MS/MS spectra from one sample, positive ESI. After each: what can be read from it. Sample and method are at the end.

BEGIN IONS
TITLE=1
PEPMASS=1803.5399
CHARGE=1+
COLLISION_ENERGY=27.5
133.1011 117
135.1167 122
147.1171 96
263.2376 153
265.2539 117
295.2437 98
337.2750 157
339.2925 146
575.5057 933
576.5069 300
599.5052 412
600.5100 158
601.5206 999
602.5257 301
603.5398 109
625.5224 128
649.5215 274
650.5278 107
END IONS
Ion formula C116H204NO12+; adduct and structure open. Another ion of the same compound would help confirm this. Much of the strong signal is not assigned to this ion. Retention 20.4 min.

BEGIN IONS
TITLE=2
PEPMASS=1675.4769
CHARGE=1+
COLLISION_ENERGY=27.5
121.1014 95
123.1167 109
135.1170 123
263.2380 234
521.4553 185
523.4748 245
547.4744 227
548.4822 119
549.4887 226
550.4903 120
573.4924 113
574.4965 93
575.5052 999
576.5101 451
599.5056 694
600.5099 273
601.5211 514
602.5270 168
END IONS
Ion formula C106H196NO12+; adduct and structure open. Another ion of the same compound would help confirm this. Much of the strong signal is not assigned to this ion. Retention 20.4 min.

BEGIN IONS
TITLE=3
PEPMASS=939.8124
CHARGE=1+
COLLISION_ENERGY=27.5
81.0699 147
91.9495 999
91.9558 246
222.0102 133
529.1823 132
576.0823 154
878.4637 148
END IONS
Best ion formula, uncertain: C59H107N2O6+. Another ion of the same compound would help confirm this. Much of the strong signal is not assigned to this ion. Retention 20.4 min.

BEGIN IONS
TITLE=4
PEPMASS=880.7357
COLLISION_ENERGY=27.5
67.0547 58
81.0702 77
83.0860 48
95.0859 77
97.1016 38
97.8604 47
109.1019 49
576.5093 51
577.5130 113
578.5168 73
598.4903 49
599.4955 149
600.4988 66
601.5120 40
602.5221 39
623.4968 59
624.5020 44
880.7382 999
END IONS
Best ion formula, uncertain: C54H99NNaO6+. Another ion of the same compound would help confirm this. Confidence 0.70. Retention 20.4 min.
Peak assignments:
  67.0547 = C5H7+
  81.0702 = C6H9+
  83.0860 = C6H11+
  95.0859 = C7H11+
  97.1016 = C7H13+
  109.1019 = C8H13+
  599.4955 = C38H65NO4+•
  601.5120 = C38H67NO4+•
  624.5020 = C38H67NNaO4+
  880.7382 = precursor

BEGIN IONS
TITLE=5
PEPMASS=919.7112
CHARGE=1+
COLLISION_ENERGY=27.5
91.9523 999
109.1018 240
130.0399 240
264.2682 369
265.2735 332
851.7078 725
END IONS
Best ion formula, uncertain: C57H100KO6+. Another ion of the same compound would help confirm this. Much of the strong signal is not assigned to this ion. Retention 20.4 min.

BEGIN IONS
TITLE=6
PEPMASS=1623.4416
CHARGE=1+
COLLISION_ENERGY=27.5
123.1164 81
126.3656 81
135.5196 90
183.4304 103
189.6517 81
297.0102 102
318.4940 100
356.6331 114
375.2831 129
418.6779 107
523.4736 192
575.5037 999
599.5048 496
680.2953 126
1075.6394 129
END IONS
Ion formula C102H192NO12+; adduct and structure open. Another ion of the same compound would help confirm this. Much of the strong signal is not assigned to this ion. Retention 20.4 min.

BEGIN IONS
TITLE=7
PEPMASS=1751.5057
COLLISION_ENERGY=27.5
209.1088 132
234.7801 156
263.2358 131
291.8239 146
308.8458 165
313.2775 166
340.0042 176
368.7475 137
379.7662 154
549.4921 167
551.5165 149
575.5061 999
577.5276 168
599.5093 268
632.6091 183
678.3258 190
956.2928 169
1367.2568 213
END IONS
Ion formula C112H200NO12+; adduct and structure open. Another ion of the same compound would help confirm this. Much of the strong signal is not assigned to this ion. Retention 20.4 min.

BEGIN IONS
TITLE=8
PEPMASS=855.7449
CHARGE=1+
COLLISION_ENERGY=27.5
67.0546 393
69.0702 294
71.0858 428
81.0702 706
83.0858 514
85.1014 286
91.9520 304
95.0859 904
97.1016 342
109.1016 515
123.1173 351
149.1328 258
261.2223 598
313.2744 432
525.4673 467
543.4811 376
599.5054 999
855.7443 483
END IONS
Ion C55H99O6+, likely [M+H]+ of C55H98O6; structure open. A better scan would help confirm this. Confidence 0.87. Retention 20.4 min.
Peak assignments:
  67.0546 = C5H7+
  69.0702 = C5H9+
  71.0858 = C5H11+
  81.0702 = C6H9+
  83.0858 = C6H11+
  85.1014 = C6H13+
  95.0859 = C7H11+
  97.1016 = C7H13+
  109.1016 = C8H13+
  123.1173 = C9H15+
  149.1328 = C11H17+
  261.2223 = C18H29O+
  313.2744 = C19H37O3+
  525.4673 = C36H61O2+
  543.4811 = C36H63O3+
  599.5054 = C39H67O4+
  855.7443 = precursor

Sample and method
Acquired on: Thermo Q Exactive Orbitrap
Run type: pooled QC
This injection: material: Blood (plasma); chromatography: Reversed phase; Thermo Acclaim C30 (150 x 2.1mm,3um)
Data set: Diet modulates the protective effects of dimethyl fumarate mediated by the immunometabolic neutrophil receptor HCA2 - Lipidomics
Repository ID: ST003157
